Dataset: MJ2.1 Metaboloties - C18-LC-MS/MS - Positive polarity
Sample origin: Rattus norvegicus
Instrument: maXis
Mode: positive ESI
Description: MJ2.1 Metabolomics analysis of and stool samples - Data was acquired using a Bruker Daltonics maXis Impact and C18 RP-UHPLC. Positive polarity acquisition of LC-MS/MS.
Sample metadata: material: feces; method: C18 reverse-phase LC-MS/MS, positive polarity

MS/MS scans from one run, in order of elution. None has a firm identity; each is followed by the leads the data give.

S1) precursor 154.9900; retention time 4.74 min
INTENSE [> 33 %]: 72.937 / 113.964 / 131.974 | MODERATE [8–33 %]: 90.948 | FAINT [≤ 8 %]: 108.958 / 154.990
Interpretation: Likely inorganic or metal-containing ion. Estimated probability 0.80.

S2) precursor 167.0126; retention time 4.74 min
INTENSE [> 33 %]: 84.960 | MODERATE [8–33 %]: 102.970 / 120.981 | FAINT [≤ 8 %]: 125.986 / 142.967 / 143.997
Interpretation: Likely inorganic or metal-containing ion. Estimated probability 0.80.

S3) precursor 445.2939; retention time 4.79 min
INTENSE [> 33 %]: 81.070 [C6H9+] / 93.070 [C7H9+] / 95.085 [C7H11+] / 107.086 [C8H11+] / 109.101 [C8H13+] / 159.117 [C12H15+] / 409.268 / 427.332 / 445.296 [C27H41O5+ (precursor)] | MODERATE [8–33 %]: 133.101 [C10H13+] / 147.117 [C11H15+] / 149.132 [C11H17+] / 391.264 [C27H35O2+ loss of 3 H2O] / 427.280
Interpretation: Ion formula C27H41O5+; adduct and structure open. Estimated probability 0.96.

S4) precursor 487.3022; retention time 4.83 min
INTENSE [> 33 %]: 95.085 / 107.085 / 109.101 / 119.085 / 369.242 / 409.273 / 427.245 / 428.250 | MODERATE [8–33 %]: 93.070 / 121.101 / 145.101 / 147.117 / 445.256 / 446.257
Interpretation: Precursor loses C3H6 to 445.256. Fragments with one fitting formula: 147.117 C11H15+, 145.101 C11H13+, 121.101 C9H13+, 119.085 C9H11+, 109.101 C8H13+, 107.085 C8H11+, 95.085 C7H11+, 93.070 C7H9+.

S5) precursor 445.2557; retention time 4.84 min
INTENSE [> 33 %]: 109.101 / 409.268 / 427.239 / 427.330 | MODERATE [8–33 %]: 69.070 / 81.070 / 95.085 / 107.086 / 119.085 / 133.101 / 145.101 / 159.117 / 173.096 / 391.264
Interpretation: Fragments with one fitting formula: 159.117 C12H15+, 145.101 C11H13+, 133.101 C10H13+, 119.085 C9H11+, 109.101 C8H13+, 107.086 C8H11+, 95.085 C7H11+, 81.070 C6H9+, 69.070 C5H9+.

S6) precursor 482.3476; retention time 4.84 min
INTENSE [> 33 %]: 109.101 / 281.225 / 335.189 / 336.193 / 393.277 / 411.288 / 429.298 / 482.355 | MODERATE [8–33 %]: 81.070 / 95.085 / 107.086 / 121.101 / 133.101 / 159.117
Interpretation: Fragments with one fitting formula: 159.117 C12H15+, 133.101 C10H13+, 121.101 C9H13+, 109.101 C8H13+, 107.086 C8H11+, 95.085 C7H11+, 81.070 C6H9+.

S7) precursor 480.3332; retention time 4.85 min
INTENSE [> 33 %]: 335.189 / 409.273 [C27H37O3+ loss of H9NO3] / 427.282 / 445.293 [C27H41O5+ loss of H2O + NH3] | MODERATE [8–33 %]: 95.085 [C7H11+] / 107.085 [C8H11+] / 109.101 [C8H13+] / 145.101 [C11H13+] / 149.096 [C10H13O+] / 159.117 [C12H15+] / 173.133 [C13H17+] / 317.176 / 353.200 / 391.263 [C27H35O2+ loss of H11NO4]
Interpretation: Likely formula C27H42O6 ([M+NH4]+, ion C27H46NO6+). A better scan would help confirm this. Estimated probability 0.74.

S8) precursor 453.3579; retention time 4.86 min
INTENSE [> 33 %]: 85.065 [C5H9O+] / 95.086 [C7H11+] / 107.086 [C8H11+] / 109.101 [C8H13+] / 121.101 [C9H13+] / 125.096 [C8H13O+] / 145.101 [C11H13+] / 147.117 [C11H15+] / 159.117 [C12H15+] / 161.133 [C12H17+] / 171.117 [C13H15+] / 199.148 [C15H19+] / 381.316 [C27H41O+ loss of H8O4] / 399.327 [C27H43O2+ loss of 3 H2O]
Interpretation: [M+H]+ of C27H48O5; a weak lead is 5beta-Bufol, CC(CCCC(C)(O)CO)C1CCC2C3C(O)CC4CC(O)CCC4(C)C3CC(O)C12C or something close to it. Class: Steroids and steroid derivatives. Estimated probability 0.56.

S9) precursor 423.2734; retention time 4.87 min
INTENSE [> 33 %]: 405.263 [C24H37O5+ loss of H2O] | MODERATE [8–33 %]: 81.070 [C6H9+] / 93.070 [C7H9+] / 95.085 [C7H11+] / 107.085 [C8H11+] / 130.065 / 135.117 [C10H15+] / 145.101 [C11H13+] / 147.117 [C11H15+] / 168.102 / 323.236 [C23H31O+] / 341.247 [C23H33O2+ loss of CH6O4] / 351.232 [C24H31O2+ loss of H8O4] / 406.266
Interpretation: Ion formula C24H39O6+; adduct and structure open. A better scan would help confirm this. Estimated probability 0.95.

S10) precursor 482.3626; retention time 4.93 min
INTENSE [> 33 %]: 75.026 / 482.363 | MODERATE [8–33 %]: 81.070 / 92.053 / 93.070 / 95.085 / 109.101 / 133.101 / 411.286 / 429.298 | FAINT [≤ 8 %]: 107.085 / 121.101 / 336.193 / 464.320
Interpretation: Best ion formula, uncertain: C31H48NO3+. This ion alone may not settle the call.

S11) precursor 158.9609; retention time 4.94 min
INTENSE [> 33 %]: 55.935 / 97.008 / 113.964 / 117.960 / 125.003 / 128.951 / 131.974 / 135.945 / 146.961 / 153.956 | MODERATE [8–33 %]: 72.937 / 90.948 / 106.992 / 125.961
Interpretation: Likely inorganic or metal-containing ion. Estimated probability 0.80.

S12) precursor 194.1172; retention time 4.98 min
INTENSE [> 33 %]: 135.044 [C8H7O2+ loss of C3H9N] / 194.118 [C11H16NO2+ (precursor)] | MODERATE [8–33 %]: 58.066 [C3H8N+] | FAINT [≤ 8 %]: 107.049 [C7H7O+ loss of C4H9NO] / 111.968
Interpretation: [M]+ of C11H16NO2; best candidate, uncertain: (4-carboxyphenyl)methyl-trimethylazanium, C[N+](C)(C)Cc1ccc(C(=O)O)cc1. Estimated probability 0.58.
Chance of each structure for C11H16NO2 [M]+: (4-carboxyphenyl)methyl-trimethylazanium, C[N+](C)(C)Cc1ccc(C(=O)O)cc1: 58%; (3-carboxyphenyl)methyl-trimethylazanium, C[N+](C)(C)Cc1cccc(C(=O)O)c1: 6%; other: 36%

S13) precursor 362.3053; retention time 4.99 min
INTENSE [> 33 %]: 91.054 [C7H7+] / 362.306 [C23H40NO2+ (precursor)] | MODERATE [8–33 %]: 58.066 [C3H8N+] / 270.242 [C16H32NO2+ loss of C7H8] | FAINT [≤ 8 %]: 92.057 / 271.245
Interpretation: Likely C[N+](C)(CCCCCCCCCCCCCC(=O)O)Cc1ccccc1 or a close isomer (C23H40NO2, [M]+). Class: Benzene and substituted derivatives. Estimated probability 0.77.
Chance of each structure for C23H40NO2 [M]+: C[N+](C)(CCCCCCCCCCCCCC(=O)O)Cc1ccccc1: 77%; other: 23%

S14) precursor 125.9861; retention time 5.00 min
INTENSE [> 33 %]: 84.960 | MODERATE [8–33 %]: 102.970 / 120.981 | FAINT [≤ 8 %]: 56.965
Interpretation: Likely calcium adduct ion: CaC3H4NO2+. Estimated probability 0.65.

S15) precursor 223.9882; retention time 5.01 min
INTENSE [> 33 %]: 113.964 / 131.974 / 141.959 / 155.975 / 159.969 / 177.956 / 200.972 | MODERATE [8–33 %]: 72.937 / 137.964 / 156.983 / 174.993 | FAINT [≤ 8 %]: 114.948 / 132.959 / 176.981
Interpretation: Likely inorganic or metal-containing ion. Estimated probability 0.80.

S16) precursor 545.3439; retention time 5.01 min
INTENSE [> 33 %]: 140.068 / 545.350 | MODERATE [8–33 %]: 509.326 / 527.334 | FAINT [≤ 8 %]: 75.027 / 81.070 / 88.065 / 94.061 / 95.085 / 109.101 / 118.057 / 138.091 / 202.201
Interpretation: Precursor loses H2O to 527.334. Fragments with one fitting formula: 109.101 C8H13+, 81.070 C6H9+.

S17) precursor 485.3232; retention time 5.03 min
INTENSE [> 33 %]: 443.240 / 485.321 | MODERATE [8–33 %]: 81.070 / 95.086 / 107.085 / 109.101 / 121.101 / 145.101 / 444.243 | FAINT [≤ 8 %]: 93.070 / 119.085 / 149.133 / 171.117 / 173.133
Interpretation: Fragments with one fitting formula: 173.133 C13H17+, 171.117 C13H15+, 145.101 C11H13+, 121.101 C9H13+, 119.085 C9H11+, 109.101 C8H13+, 107.085 C8H11+, 95.086 C7H11+, 93.070 C7H9+, 81.070 C6H9+.

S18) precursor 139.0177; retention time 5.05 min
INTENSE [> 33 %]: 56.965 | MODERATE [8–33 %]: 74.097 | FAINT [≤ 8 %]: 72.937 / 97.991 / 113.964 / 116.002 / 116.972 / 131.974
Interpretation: Likely inorganic or metal-containing ion. Estimated probability 0.80.

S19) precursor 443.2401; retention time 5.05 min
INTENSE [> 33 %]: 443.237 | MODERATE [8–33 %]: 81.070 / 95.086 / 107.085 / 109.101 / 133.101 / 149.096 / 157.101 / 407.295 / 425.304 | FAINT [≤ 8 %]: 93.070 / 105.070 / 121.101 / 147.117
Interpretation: Ranked ion formulas (unconfirmed): C19H40O9P+, score 0.71. Top candidate: [M+H]+ of C19H39O9P. Assuming C19H40O9P+: assigned ions: 157.101 C12H13+, 149.096 C10H13O+, 147.117 C11H15+, 133.101 C10H13+, 121.101 C9H13+, 109.101 C8H13+, 107.085 C8H11+, 105.070 C8H9+, 95.086 C7H11+, 93.070 C7H9+, 81.070 C6H9+.

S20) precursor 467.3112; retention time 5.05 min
INTENSE [> 33 %]: 467.316 [C28H44NaO4+ (precursor)] | MODERATE [8–33 %]: 81.070 [C6H9+] / 109.101 [C8H13+] / 395.295 [C27H39O2+ loss of CH5NaO2] / 413.304 [C27H41O3+ loss of CH3NaO] | FAINT [≤ 8 %]: 93.070 [C7H9+] / 95.085 [C7H11+] / 119.086 [C9H11+] / 121.102 [C9H13+] / 133.101 [C10H13+] / 147.117 [C11H15+] / 157.101 [C12H13+] / 161.133 [C12H17+] / 427.248
Interpretation: Best ion formula, uncertain: C28H44NaO4+. A better scan would help confirm this. Estimated probability 0.64.

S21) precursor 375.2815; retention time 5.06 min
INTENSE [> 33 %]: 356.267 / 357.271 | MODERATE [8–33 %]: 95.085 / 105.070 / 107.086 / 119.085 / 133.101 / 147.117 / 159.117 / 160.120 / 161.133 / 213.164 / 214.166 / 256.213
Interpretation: Fragments with one fitting formula: 161.133 C12H17+, 159.117 C12H15+, 147.117 C11H15+, 133.101 C10H13+, 119.085 C9H11+, 107.086 C8H11+, 105.070 C8H9+, 95.085 C7H11+.

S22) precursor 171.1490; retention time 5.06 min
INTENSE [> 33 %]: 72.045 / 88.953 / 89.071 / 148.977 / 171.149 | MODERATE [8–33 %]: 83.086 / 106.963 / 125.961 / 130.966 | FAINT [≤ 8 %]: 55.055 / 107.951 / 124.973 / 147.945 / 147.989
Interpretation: Likely formula C9H18N2O ([M+H]+, ion C9H19N2O+).

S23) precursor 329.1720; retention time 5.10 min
INTENSE [> 33 %]: 329.173 [C18H26NaO4+ (precursor)] | MODERATE [8–33 %]: 81.070 [C6H9+] | FAINT [≤ 8 %]: 57.071 [C4H9+] / 67.054 [C5H7+] / 106.001 / 107.085 [C8H11+] / 121.065 [C8H9O+] / 133.101 [C10H13+] / 258.774 / 297.873
Interpretation: Best ion formula, uncertain: C18H26NaO4+. Estimated probability 0.71.

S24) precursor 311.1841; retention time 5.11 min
INTENSE [> 33 %]: 209.117 [C12H17O3+] / 237.112 [C13H17O4+ loss of C4H10O] | MODERATE [8–33 %]: 255.122 [C13H19O5+ loss of C4H8] | FAINT [≤ 8 %]: 57.070 [C4H9+] / 95.086 / 153.055 [C8H9O3+] / 181.050 / 191.106 / 210.120 / 238.116 / 275.199 / 293.175 [C17H25O4+ loss of H2O]
Interpretation: Likely formula C17H26O5 ([M+H]+, ion C17H27O5+). Estimated probability 0.83.

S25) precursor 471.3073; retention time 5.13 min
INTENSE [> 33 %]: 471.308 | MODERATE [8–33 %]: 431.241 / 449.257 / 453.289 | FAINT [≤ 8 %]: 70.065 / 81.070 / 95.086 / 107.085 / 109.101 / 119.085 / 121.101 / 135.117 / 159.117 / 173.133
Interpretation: Fragments with one fitting formula: 173.133 C13H17+, 159.117 C12H15+, 135.117 C10H15+, 121.101 C9H13+, 119.085 C9H11+, 109.101 C8H13+, 107.085 C8H11+, 95.086 C7H11+, 81.070 C6H9+, 70.065 C4H8N+. Commonly read as 70.065 (proline immonium), though other structures fit.

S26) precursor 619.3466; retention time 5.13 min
INTENSE [> 33 %]: 202.084 [C10H13NNaO2+] / 315.167 | MODERATE [8–33 %]: 148.073 [C7H11NNaO+] / 327.167 | FAINT [≤ 8 %]: 203.087 / 316.171 / 357.279 [C24H37O2+] / 619.347 [C33H48N4NaO6+ (precursor)]
Interpretation: Likely Stercobilinogen, CCC1C(=O)NC(Cc2[nH]c(Cc3[nH]c(CC4NC(=O)C(C)C4CC)c(C)c3CCC(=O)O)c(CCC(=O)O)c2C)C1C (C33H48N4O6, [M+Na]+). Estimated probability 0.77.
Chance of each structure for C33H48N4O6 [M+Na]+: Stercobilinogen, CCC1C(=O)NC(Cc2[nH]c(Cc3[nH]c(CC4NC(=O)C(C)C4CC)c(C)c3CCC(=O)O)c(CCC(=O)O)c2C)C1C: 77%; other: 23%

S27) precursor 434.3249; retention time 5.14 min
INTENSE [> 33 %]: 60.045 [C2H6NO+] / 357.279 [C24H37O2+ loss of C2H7NO2] | MODERATE [8–33 %]: 81.070 [C6H9+] / 95.085 [C7H11+] / 121.101 [C9H13+] / 135.117 [C10H15+] / 161.132 [C12H17+] / 175.148 [C13H19+] / 189.164 [C14H21+] / 221.154 [C14H21O2+] / 275.200 [C18H27O2+] / 358.282 | FAINT [≤ 8 %]: 107.086 [C8H11+] / 149.132 [C11H17+]
Interpretation: Best ion formula, uncertain: C26H44NO4+. Estimated probability 0.53.
Chance of each structure: CC(=O)OC1CCC2(C)C(=CCC3C2CCC2(C)C(C(C)CCC(=O)O)CCC32)C1 as [M+NH4]+: 10%; CC(=O)NC1CC2CC(O)CCC2(C)C2CCC3(C)C(C(C)CCC(=O)O)CCC3C12 as [M+H]+: 4%; other: 86%

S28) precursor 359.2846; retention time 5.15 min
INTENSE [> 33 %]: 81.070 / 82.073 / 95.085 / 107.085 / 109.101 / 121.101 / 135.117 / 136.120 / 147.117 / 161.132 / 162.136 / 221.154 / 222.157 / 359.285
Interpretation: Fragments with one fitting formula: 147.117 C11H15+, 135.117 C10H15+, 121.101 C9H13+, 109.101 C8H13+, 107.085 C8H11+, 95.085 C7H11+, 81.070 C6H9+.

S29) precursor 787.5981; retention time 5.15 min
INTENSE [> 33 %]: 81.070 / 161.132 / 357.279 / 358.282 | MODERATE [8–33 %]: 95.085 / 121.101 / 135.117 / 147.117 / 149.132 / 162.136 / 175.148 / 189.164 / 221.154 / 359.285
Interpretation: Ion formula C48H81O8+; adduct and structure open. What was isolated is the M+2 isotope of that ion. Estimated probability 0.97.
